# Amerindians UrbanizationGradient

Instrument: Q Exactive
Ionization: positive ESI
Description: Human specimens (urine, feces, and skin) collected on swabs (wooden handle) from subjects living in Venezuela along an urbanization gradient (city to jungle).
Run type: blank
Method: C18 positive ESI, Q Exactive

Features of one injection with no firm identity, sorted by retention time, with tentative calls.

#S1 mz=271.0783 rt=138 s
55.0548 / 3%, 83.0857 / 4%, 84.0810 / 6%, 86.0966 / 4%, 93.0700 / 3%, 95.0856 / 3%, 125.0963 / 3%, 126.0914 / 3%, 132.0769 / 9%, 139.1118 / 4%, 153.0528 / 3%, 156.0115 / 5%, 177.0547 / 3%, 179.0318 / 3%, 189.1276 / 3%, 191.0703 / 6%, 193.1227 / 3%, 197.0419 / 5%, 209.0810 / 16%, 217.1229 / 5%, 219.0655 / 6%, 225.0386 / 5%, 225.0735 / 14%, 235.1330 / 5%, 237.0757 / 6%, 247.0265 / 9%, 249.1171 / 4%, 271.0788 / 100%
Precursor loses CH2O2 to 225.0735. Fragments with one fitting formula: 93.0700 C7H9+, 83.0857 C6H11+, 55.0548 C4H7+.

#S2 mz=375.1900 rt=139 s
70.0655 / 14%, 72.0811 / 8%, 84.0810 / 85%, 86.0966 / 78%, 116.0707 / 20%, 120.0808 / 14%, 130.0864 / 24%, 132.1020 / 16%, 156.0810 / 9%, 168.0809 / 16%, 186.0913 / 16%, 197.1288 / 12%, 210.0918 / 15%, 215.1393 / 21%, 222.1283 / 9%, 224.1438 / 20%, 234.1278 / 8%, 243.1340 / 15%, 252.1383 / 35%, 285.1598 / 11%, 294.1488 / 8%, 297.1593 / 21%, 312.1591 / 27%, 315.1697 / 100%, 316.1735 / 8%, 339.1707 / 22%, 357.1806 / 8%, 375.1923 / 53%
Ion C20H27N2O5+, likely [M+H]+ of C20H26N2O5; structure open.
Fragment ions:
  375.1923: C20H27N2O5+ (precursor)
  357.1806: C20H25N2O4+
  339.1707: C20H23N2O3+
  315.1697: C18H23N2O3+
  312.1591: C19H22NO3+
  297.1593: C18H21N2O2+
  294.1488: C19H20NO2+
  285.1598: C17H21N2O2+
  252.1383: C17H18NO+
  243.1340: C11H19N2O4+
  234.1278: C17H16N+
  224.1438: C16H18N+
  222.1283: C16H16N+
  215.1393: C10H19N2O3+
  210.0918: C14H12NO+
  197.1288: C10H17N2O2+
  186.0913: C12H12NO+
  168.0809: C12H10N+
  156.0810: C11H10N+
  132.1020: C6H14NO2+
  130.0864: C6H12NO2+
  120.0808: C8H10N+
  116.0707: C5H10NO2+
  86.0966: C5H12N+
  84.0810: C5H10N+
  72.0811: C4H10N+
  70.0655: C4H8N+

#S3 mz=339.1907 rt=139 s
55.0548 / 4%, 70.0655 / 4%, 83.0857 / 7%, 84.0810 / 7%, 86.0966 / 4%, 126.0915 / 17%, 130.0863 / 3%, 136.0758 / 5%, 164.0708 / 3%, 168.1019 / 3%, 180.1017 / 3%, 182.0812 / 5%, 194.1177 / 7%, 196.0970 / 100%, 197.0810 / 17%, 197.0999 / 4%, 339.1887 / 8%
Ranked ion formulas (unconfirmed): C17H27N2O5+, score 0.90. The first would be C17H26N2O5 as [M+H]+. Assuming C17H27N2O5+: main product ions: 197.0810 C10H13O4+, 196.0970 C10H14NO3+, 194.1177 C11H16NO2+, 182.0812 C9H12NO3+, 136.0758 C8H10NO+, 126.0915 C7H12NO+, 84.0810 C5H10N+, 83.0857 C6H11+, 70.0655 C4H8N+.

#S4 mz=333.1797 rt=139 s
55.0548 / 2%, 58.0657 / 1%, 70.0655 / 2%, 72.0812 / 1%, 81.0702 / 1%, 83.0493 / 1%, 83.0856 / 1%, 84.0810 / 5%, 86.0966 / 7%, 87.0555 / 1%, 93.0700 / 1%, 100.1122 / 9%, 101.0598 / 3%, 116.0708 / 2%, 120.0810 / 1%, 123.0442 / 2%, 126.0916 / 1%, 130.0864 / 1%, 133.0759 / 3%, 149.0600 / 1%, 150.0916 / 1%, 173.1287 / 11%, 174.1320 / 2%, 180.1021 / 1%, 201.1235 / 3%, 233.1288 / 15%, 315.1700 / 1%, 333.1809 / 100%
Tentative composition C18H25N2O4+. This spectrum alone may not be enough to confirm it.
Fragment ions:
  333.1809: C18H25N2O4+ (precursor)
  315.1700: C18H23N2O3+
  233.1288: C13H17N2O2+
  201.1235: C9H17N2O3+
  180.1021: C10H14NO2+
  173.1287: C8H17N2O2+
  150.0916: C9H12NO+
  149.0600: C9H9O2+
  133.0759: C8H9N2+
  130.0864: C6H12NO2+
  126.0916: C7H12NO+
  123.0442: C7H7O2+
  120.0810: C8H10N+
  116.0708: C5H10NO2+
  101.0598: C5H9O2+
  100.1122: C6H14N+
  93.0700: C7H9+
  87.0555: C3H7N2O+
  86.0966: C5H12N+
  84.0810: C5H10N+
  83.0856: C6H11+
  83.0493: C5H7O+
  81.0702: C6H9+
  72.0812: C4H10N+
  70.0655: C4H8N+
  58.0657: C3H8N+
  55.0548: C4H7+

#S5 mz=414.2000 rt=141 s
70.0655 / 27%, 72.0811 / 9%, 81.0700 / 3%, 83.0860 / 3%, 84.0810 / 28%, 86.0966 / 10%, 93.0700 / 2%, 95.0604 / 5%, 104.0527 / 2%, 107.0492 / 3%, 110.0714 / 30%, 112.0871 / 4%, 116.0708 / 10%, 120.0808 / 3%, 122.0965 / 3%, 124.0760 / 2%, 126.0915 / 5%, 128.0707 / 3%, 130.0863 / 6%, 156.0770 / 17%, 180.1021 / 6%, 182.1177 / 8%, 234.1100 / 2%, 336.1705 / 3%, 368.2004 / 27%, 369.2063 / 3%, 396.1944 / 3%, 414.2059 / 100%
Fragments with one fitting formula: 122.0965 C8H12N+, 120.0808 C8H10N+, 116.0708 C5H10NO2+, 95.0604 C5H7N2+, 93.0700 C7H9+, 86.0966 C5H12N+, 84.0810 C5H10N+, 83.0860 C6H11+, 81.0700 C6H9+, 72.0811 C4H10N+, 70.0655 C4H8N+.

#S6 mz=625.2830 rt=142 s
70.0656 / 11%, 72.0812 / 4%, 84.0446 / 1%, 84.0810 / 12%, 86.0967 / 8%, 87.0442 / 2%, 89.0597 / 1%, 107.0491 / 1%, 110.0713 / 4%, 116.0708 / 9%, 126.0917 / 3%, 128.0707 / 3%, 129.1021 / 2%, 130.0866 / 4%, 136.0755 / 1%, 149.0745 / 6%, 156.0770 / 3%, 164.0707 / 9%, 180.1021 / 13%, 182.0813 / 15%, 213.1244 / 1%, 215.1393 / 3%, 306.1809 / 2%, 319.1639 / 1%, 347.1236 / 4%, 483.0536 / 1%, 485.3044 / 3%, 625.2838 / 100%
Fragments with one fitting formula: 116.0708 C5H10NO2+, 89.0597 C4H9O2+, 87.0442 C4H7O2+, 86.0967 C5H12N+, 84.0810 C5H10N+, 84.0446 C4H6NO+, 72.0812 C4H10N+, 70.0656 C4H8N+.

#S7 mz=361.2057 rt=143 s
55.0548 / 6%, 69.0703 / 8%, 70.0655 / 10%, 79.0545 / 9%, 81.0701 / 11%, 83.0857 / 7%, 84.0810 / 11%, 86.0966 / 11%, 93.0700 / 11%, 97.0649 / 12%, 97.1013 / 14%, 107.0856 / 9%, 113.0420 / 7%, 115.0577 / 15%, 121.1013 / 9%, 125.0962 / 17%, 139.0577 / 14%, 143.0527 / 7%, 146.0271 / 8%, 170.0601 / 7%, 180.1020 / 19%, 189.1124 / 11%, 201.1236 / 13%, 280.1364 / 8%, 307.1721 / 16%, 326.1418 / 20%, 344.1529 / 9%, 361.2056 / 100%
Fragments with one fitting formula: 107.0856 C8H11+, 97.1013 C7H13+, 93.0700 C7H9+, 86.0966 C5H12N+, 84.0810 C5H10N+, 83.0857 C6H11+, 81.0701 C6H9+, 79.0545 C6H7+, 70.0655 C4H8N+, 69.0703 C5H9+, 55.0548 C4H7+.

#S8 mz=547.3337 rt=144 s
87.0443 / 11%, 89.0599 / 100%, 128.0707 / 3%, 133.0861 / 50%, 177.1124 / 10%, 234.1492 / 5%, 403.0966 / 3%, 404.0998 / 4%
[M+H]+ of C24H50O13, probably dodecaethylene glycol, OCCOCCOCCOCCOCCOCCOCCOCCOCCOCCOCCOCCO.
Fragment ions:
  177.1124: C8H17O4+
  89.0599: C4H9O2+
  87.0443: C4H7O2+
Possible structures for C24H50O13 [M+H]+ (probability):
  dodecaethylene glycol, OCCOCCOCCOCCOCCOCCOCCOCCOCCOCCOCCOCCO, p=0.82
  not listed, p=0.18

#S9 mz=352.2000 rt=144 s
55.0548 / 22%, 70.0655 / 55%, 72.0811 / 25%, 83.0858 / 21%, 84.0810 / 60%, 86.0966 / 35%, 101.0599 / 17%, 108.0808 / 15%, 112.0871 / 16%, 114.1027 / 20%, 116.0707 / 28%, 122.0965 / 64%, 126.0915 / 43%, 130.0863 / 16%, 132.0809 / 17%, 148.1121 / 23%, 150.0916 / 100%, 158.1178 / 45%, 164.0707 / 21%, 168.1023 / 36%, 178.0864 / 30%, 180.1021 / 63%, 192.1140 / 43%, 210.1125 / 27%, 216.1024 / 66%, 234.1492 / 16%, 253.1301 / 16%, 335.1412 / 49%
Fragments with one fitting formula: 148.1121 C10H14N+, 132.0809 C9H10N+, 122.0965 C8H12N+, 116.0707 C5H10NO2+, 108.0808 C7H10N+, 86.0966 C5H12N+, 84.0810 C5H10N+, 83.0858 C6H11+, 72.0811 C4H10N+, 70.0655 C4H8N+, 55.0548 C4H7+.

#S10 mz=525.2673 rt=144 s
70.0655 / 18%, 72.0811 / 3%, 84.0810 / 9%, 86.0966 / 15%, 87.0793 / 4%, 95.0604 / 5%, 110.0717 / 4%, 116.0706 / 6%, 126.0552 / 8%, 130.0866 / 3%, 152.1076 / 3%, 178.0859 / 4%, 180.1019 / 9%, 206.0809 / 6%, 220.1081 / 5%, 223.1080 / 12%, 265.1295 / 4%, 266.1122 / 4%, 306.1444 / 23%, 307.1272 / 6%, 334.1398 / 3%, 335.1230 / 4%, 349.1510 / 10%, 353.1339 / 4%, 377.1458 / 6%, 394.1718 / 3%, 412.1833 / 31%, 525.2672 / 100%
Fragments with one fitting formula: 152.1076 C9H14NO+, 116.0706 C5H10NO2+, 95.0604 C5H7N2+, 86.0966 C5H12N+, 84.0810 C5H10N+, 72.0811 C4H10N+, 70.0655 C4H8N+.

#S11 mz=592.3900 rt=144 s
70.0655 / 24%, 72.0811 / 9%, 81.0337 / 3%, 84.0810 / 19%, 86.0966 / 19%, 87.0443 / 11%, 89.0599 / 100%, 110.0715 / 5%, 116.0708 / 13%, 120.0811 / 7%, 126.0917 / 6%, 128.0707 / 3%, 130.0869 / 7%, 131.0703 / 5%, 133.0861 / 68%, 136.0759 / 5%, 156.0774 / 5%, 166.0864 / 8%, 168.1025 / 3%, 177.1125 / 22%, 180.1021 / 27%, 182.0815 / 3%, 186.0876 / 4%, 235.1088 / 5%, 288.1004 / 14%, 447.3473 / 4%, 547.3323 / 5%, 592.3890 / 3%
Tentative composition C26H58NO13+. Class: Organooxygen compounds. This scan alone may not settle the call.
Fragment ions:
  592.3890: C26H58NO13+ (precursor)
  547.3323: C24H51O13+
  180.1021: C10H14NO2+
  177.1125: C8H17O4+
  166.0864: C9H12NO2+
  131.0703: C6H11O3+
  89.0599: C4H9O2+
  87.0443: C4H7O2+

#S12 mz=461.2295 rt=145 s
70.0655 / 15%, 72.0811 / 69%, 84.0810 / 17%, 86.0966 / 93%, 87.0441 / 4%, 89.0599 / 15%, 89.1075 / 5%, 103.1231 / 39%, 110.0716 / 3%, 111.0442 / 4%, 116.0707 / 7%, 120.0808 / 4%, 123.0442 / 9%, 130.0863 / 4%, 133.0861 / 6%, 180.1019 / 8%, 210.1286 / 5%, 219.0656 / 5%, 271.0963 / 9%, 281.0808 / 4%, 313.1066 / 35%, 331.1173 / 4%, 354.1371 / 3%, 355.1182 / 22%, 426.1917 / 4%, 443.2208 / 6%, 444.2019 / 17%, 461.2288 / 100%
Tentative composition C24H33N2O7+. This scan alone may not settle the call.
Fragment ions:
  461.2288: C24H33N2O7+ (precursor)
  444.2019: C24H30NO7+
  443.2208: C24H31N2O6+
  426.1917: C24H28NO6+
  313.1066: C18H17O5+
  271.0963: C16H15O4+
  219.0656: C12H11O4+
  210.1286: C15H16N+
  180.1019: C10H14NO2+
  130.0863: C6H12NO2+
  123.0442: C7H7O2+
  120.0808: C8H10N+
  116.0707: C5H10NO2+
  103.1231: C5H15N2+
  89.1075: C4H13N2+
  87.0441: C4H7O2+
  86.0966: C5H12N+
  84.0810: C5H10N+
  72.0811: C4H10N+
  70.0655: C4H8N+

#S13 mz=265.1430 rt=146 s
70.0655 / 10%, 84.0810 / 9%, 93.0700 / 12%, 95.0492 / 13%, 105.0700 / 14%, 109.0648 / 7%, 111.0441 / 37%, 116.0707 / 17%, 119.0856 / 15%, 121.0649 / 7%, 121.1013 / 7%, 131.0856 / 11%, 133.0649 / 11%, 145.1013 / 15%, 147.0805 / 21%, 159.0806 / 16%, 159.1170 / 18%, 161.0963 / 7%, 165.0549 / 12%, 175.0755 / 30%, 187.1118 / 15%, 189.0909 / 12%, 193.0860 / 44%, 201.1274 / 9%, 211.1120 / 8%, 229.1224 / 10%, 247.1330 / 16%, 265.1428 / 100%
Precursor loses H2O to 247.1330, 2 H2O to 229.1224, CH2O2 + H2O to 201.1274, C6H10O4 to 119.0856. Fragments with one fitting formula: 159.1170 C12H15+, 145.1013 C11H13+, 131.0856 C10H11+, 119.0856 C9H11+, 116.0707 C5H10NO2+, 105.0700 C8H9+, 93.0700 C7H9+, 84.0810 C5H10N+, 70.0655 C4H8N+.

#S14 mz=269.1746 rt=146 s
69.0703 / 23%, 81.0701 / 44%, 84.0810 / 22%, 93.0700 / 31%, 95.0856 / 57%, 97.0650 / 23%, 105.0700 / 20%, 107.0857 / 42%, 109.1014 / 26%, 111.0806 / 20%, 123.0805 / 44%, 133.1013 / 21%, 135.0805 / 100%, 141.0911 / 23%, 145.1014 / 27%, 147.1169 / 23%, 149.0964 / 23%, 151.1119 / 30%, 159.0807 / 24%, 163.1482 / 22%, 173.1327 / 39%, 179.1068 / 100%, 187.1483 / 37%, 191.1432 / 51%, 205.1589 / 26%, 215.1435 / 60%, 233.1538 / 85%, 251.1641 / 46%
Precursor loses H2O to 251.1641, 2 H2O to 233.1538, 3 H2O to 215.1435, CH2O2 + H2O to 205.1589. Fragments with one fitting formula: 163.1482 C12H19+, 109.1014 C8H13+, 107.0857 C8H11+, 105.0700 C8H9+, 95.0856 C7H11+, 93.0700 C7H9+, 84.0810 C5H10N+, 81.0701 C6H9+, 69.0703 C5H9+.

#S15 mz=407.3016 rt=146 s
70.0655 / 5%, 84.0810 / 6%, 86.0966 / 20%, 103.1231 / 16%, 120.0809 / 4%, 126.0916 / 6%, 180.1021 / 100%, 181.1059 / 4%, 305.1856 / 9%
Ranked ion formulas (unconfirmed): C22H39N4O3+, score 0.26. Fragments with one fitting formula: 103.1231 C5H15N2+, 86.0966 C5H12N+, 84.0810 C5H10N+.

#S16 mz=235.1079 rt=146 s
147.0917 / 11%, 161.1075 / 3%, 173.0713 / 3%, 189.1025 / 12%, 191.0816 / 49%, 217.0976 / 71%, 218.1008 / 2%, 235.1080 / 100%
Tentatively 4-(2-hydroxyethyl)-6,7-dimethyl-1H-quinoxaline-2,3-dione, Cc1cc2[nH]c(=O)c(=O)n(CCO)c2cc1C (C12H14N2O3, [M+H]+).
Fragment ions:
  235.1080: C12H15N2O3+ (precursor)
  217.0976: C12H13N2O2+
  191.0816: C10H11N2O2+
  189.1025: C11H13N2O+
  161.1075: C10H13N2+
  147.0917: C9H11N2+
Possible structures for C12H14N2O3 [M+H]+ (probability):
  4-(2-hydroxyethyl)-6,7-dimethyl-1H-quinoxaline-2,3-dione, Cc1cc2[nH]c(=O)c(=O)n(CCO)c2cc1C, p=0.56
  not listed, p=0.44

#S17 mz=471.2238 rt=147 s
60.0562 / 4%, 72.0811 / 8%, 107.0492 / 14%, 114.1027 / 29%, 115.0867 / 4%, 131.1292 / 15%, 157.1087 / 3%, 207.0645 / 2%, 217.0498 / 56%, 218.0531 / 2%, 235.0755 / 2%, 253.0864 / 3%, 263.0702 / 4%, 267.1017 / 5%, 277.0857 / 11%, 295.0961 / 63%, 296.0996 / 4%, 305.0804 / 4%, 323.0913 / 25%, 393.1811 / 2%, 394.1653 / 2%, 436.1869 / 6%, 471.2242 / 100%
Ion C24H31N4O6+, likely [M+H]+ of C24H30N4O6; structure open.
Fragment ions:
  471.2242: C24H31N4O6+ (precursor)
  436.1869: C24H26N3O5+
  323.0913: C19H15O5+
  295.0961: C18H15O4+
  277.0857: C18H13O3+
  267.1017: C17H15O3+
  263.0702: C17H11O3+
  253.0864: C16H13O3+
  157.1087: C6H13N4O+
  131.1292: C5H15N4+
  115.0867: C5H11N2O+
  114.1027: C5H12N3+
  107.0492: C7H7O+
  72.0811: C4H10N+

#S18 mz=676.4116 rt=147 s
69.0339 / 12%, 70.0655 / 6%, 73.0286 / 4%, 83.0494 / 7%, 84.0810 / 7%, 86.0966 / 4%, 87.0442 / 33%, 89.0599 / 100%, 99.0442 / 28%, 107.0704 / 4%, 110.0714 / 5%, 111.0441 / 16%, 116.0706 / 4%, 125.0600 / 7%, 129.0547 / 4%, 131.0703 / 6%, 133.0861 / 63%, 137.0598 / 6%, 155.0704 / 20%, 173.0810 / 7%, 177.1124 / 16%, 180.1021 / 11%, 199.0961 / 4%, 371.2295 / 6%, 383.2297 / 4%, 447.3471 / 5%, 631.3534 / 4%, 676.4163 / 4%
Tentative composition C30H62NO15+.
Fragment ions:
  676.4163: C30H62NO15+ (precursor)
  631.3534: C28H55O15+
  447.3471: C28H47O4+
  371.2295: C16H35O9+
  199.0961: C10H15O4+
  180.1021: C10H14NO2+
  177.1124: C8H17O4+
  173.0810: C8H13O4+
  155.0704: C8H11O3+
  137.0598: C8H9O2+
  131.0703: C6H11O3+
  125.0600: C7H9O2+
  111.0441: C6H7O2+
  99.0442: C5H7O2+
  89.0599: C4H9O2+
  87.0442: C4H7O2+
  83.0494: C5H7O+
  73.0286: C3H5O2+
  69.0339: C4H5O+
Possible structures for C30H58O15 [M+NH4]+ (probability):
  CCOCCOCCOCCOCCOCCOC1COC2C(OCCOCCOCCOCCOCCOCCO)COC12 (in silico), p=0.12
  not listed, p=0.88

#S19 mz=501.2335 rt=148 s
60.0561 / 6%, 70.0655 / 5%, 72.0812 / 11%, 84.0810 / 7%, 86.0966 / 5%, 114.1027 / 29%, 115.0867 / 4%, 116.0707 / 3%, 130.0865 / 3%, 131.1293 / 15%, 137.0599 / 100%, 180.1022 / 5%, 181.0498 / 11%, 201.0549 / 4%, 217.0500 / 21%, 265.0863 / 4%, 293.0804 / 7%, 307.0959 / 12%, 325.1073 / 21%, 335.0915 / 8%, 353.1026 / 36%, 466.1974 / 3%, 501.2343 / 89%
Tentative composition C25H33N4O7+.
Fragment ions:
  501.2343: C25H33N4O7+ (precursor)
  353.1026: C20H17O6+
  325.1073: C19H17O5+
  307.0959: C19H15O4+
  293.0804: C18H13O4+
  181.0498: C9H9O4+
  180.1022: C10H14NO2+
  137.0599: C8H9O2+
  131.1293: C5H15N4+
  114.1027: C5H12N3+
  86.0966: C5H12N+
  84.0810: C5H10N+
  72.0812: C4H10N+
  70.0655: C4H8N+
